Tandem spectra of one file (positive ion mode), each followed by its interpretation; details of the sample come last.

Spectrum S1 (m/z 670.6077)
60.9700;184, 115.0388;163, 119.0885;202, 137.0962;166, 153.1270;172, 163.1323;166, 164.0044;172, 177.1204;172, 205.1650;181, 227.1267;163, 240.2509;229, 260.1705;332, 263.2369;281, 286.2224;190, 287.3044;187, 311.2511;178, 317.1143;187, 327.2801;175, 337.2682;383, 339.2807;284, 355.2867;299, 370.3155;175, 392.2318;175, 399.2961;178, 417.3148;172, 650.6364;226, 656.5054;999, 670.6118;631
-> Best ion formula, uncertain: C42H81NNaO3+. This ion alone may not settle the call. Some main peaks are unassigned, so the spectrum may be mixed. Observed at 9.9 min.

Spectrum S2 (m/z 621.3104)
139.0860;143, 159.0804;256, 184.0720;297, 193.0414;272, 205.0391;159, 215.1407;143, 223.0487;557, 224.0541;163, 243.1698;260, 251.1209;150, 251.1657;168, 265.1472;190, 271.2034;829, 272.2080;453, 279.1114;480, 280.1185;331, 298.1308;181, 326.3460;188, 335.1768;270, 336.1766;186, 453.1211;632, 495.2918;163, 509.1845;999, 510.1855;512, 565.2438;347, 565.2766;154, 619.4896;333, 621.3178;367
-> C33H51O7P2+; most likely C33H50O7P2 as [M+H]+. No structure assigned. A better scan would help confirm this. Observed at 9.3 min.
Peaks:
- 159.0804 C11H11O+
- 184.0720 C9H12O4+•
- 215.1407 C15H19O+
- 223.0487 C4H17O6P2+
- 271.2034 C19H27O+
- 298.1308 C15H23O4P+•
- 453.1211 C21H27O7P2+
- 509.1845 C25H35O7P2+
- 565.2438 C29H43O7P2+ (loss of C4H8)
Ranked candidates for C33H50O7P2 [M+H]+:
- CC(C)(C)c1ccc(OP2OCC3(CO2)COP(=O)(Oc2ccc(C(C)(C)C)cc2C(C)(C)C)OC3)c(C(C)(C)C)c1, p=0.36
- other, p=0.64

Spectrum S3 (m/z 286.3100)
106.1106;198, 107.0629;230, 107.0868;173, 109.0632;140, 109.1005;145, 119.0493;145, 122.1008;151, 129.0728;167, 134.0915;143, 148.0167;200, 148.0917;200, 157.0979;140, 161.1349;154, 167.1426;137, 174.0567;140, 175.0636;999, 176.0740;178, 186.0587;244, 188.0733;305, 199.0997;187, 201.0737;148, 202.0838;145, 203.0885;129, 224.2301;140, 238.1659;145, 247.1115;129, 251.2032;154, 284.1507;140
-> Unknown. Observed at 10.0 min.

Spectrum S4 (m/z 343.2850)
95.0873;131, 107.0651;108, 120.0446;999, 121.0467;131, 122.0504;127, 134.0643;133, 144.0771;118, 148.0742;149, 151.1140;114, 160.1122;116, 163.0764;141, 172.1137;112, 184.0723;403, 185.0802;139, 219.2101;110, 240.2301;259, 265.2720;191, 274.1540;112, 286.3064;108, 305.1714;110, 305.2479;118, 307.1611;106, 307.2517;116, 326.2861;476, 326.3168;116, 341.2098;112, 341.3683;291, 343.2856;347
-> Low-mass fragments fit 160.1122 C11H14N+. Observed at 9.9 min.

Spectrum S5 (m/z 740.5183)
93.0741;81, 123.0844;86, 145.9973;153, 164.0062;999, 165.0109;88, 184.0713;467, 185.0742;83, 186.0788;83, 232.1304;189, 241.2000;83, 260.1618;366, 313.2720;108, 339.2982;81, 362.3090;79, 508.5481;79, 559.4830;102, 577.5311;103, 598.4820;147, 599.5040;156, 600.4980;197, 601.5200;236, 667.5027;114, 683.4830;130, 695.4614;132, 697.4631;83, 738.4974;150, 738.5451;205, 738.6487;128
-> Best ion formula, uncertain: C41H75NO8P+. Observed at 10.3 min.
Peaks:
- 184.0713 C5H15NO4P+
- 260.1618 C16H22NO2+
- 313.2720 C19H37O3+
- 599.5040 C39H67O4+
- 600.4980 C38H66NO4+
- 601.5200 C39H69O4+
- 667.5027 C39H72O6P+ (loss of C2H3NO2)
- 683.4830 C38H70NO7P+•
- 695.4614 C39H68O8P+ (loss of C2H7N)

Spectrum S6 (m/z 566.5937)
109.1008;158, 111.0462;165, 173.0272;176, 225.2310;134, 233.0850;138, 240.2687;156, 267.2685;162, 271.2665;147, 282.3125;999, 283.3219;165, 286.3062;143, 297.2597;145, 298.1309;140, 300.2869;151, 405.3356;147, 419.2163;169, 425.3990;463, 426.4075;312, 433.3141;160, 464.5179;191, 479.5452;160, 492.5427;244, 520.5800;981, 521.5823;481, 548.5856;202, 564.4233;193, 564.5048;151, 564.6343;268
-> Losses from the precursor: H2O to 548.5856. Low-mass fragments fit 109.1008 C8H13+. Observed at 10.1 min.

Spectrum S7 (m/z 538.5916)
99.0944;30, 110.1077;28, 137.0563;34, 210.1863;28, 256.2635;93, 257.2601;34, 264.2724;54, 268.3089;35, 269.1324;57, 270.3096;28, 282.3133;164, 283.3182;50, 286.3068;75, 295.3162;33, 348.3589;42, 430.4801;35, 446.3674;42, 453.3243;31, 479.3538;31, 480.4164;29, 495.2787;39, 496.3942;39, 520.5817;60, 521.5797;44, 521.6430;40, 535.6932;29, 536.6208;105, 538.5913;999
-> Best ion formula, uncertain: C36H76NO+. A better scan would help confirm this. Observed at 9.0 min.

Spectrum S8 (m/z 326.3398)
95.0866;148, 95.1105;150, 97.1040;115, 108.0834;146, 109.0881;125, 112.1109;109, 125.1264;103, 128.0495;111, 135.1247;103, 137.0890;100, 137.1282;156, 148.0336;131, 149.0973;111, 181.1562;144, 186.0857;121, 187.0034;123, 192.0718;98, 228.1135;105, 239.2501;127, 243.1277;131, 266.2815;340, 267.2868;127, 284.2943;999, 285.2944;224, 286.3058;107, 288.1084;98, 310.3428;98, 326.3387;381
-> Best ion formula, uncertain: C21H44NO+. Observed at 9.5 min.

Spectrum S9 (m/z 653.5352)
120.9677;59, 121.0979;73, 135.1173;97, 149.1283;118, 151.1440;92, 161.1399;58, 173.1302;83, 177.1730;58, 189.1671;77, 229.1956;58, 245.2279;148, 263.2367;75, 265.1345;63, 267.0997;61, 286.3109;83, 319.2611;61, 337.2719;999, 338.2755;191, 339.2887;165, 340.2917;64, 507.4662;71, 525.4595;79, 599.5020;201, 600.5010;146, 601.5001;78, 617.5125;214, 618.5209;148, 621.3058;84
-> Best ion formula, uncertain: C39H73O7+. Observed at 9.5 min.
Peaks:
- 135.1173 C10H15+
- 229.1956 C17H25+
- 263.2367 C18H31O+
- 319.2611 C21H35O2+
- 337.2719 C21H37O3+
- 339.2887 C21H39O3+
- 599.5020 C39H67O4+ (loss of 3 H2O)
- 601.5001 C35H69O7+ (loss of C4H4)
- 617.5125 C39H69O5+ (loss of 2 H2O)
- 618.5209 C39H70O5+•

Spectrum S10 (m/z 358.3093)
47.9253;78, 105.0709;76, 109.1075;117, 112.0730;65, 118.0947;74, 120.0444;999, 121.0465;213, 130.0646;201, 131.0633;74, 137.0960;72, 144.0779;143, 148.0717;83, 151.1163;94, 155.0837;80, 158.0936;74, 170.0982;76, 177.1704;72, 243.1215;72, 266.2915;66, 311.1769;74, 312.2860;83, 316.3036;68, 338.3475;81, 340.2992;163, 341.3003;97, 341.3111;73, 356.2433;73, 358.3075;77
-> Best ion formula, uncertain: C24H40NO+. A better scan would help confirm this. Observed at 10.2 min.
Peaks:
- 120.0444 C7H6NO+
- 130.0646 C9H8N+
- 137.0960 C9H13O+
- 340.2992 C24H38N+ (loss of H2O)
- 358.3075 C24H40NO+ (precursor)

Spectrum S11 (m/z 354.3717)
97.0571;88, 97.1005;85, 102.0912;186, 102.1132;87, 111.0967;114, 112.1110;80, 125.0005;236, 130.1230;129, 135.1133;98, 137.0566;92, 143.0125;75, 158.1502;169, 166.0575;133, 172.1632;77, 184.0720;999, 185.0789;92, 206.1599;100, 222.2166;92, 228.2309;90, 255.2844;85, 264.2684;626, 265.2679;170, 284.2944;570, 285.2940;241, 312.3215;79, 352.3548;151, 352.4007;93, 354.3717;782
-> Low-mass fragments fit 130.1230 C7H16NO+, 112.1110 C7H14N+, 97.1005 C7H13+. Observed at 9.9 min.

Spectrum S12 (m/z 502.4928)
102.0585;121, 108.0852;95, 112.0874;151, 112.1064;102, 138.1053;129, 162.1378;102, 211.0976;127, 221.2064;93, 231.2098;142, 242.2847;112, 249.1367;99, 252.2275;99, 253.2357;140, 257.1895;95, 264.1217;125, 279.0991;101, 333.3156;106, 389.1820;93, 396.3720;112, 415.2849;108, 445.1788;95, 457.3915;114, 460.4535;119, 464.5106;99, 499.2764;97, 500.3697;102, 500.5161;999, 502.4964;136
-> Best ion formula, uncertain: C32H65NNaO+. This ion alone may not settle the call. Observed at 10.5 min.

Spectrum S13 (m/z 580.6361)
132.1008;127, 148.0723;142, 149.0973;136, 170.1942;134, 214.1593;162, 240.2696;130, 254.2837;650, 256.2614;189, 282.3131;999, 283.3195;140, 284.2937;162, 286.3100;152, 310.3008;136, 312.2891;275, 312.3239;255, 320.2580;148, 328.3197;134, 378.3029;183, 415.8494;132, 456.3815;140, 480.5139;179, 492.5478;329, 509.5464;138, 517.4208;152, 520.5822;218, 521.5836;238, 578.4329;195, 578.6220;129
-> Best ion formula, uncertain: C39H82NO+. Some main peaks are unassigned, so the spectrum may be mixed. Observed at 10.6 min.

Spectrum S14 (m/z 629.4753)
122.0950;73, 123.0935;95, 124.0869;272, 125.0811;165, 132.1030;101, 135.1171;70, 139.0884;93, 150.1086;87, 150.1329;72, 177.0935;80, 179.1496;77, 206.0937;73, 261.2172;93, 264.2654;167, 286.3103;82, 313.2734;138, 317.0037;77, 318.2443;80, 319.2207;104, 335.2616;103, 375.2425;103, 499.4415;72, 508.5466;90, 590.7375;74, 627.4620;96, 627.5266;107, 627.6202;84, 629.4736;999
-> Low-mass fragments fit 135.1171 C10H15+, 125.0811 C5H9N4+. Observed at 10.5 min.

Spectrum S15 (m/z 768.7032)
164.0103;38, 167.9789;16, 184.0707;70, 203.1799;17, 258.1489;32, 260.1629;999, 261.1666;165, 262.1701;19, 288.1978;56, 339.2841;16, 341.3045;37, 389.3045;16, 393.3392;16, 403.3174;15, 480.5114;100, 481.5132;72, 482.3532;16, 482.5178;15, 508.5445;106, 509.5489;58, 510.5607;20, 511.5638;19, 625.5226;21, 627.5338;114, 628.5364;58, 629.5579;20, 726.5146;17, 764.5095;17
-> Best ion formula, uncertain: C47H94NO6+. Observed at 10.6 min.
Peaks:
- 260.1629 C16H22NO2+
- 480.5114 C32H66NO+
- 508.5445 C34H70NO+

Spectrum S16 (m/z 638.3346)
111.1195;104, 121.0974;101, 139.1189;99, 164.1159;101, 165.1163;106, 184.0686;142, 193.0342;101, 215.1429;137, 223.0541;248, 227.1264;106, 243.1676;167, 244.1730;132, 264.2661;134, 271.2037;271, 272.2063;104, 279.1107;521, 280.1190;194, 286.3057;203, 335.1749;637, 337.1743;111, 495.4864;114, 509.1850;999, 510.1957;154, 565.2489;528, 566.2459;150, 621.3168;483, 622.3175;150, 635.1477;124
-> Best ion formula, uncertain: C33H54NO7P2+. This ion alone may not settle the call. Observed at 9.2 min.
Peaks:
- 215.1429 C15H19O+
- 227.1264 C12H19O4+
- 264.2661 C18H34N+
- 271.2037 C19H27O+
- 279.1107 C8H25O6P2+
- 509.1850 C25H35O7P2+
- 565.2489 C29H43O7P2+ (loss of C4H11N)

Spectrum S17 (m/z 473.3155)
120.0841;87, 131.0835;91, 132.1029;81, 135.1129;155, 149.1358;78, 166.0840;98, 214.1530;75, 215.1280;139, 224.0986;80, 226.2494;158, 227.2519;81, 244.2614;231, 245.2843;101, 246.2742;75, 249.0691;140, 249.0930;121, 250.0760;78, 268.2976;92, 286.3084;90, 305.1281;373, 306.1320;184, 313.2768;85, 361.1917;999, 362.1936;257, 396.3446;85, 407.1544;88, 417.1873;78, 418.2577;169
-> Best ion formula, uncertain: C29H46O3P+. A better scan would help confirm this. Observed at 9.2 min.

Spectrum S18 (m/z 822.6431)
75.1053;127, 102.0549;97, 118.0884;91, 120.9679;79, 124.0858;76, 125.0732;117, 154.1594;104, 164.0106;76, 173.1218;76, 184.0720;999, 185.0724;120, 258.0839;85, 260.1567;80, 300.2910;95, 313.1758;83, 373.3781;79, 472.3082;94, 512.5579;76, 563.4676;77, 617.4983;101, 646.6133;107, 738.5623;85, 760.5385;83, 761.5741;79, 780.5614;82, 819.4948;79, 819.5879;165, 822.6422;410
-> Losses from the precursor: C6H8O6 to 646.6133. Low-mass fragments fit 154.1594 C10H20N+, 124.0858 C6H10N3+, 102.0549 C4H8NO2+. Observed at 10.2 min.

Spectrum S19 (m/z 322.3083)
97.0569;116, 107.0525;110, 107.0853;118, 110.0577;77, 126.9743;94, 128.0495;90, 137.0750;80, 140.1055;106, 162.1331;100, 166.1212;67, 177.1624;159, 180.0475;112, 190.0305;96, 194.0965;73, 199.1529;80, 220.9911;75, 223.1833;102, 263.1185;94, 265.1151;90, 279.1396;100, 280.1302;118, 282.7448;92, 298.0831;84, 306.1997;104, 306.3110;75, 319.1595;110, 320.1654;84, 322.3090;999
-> Best ion formula, uncertain: C21H40NO+. Observed at 10.5 min.

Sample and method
Sample origin: Homo sapiens
Acquired on: maXis
Clinical group: cystic fibrosis
Material: cystic fibrosis sputum
Dose: pH 8.5
Treatment: culture in medium at set pH
Project: WinCF pH Experiment Dec 2015
MassIVE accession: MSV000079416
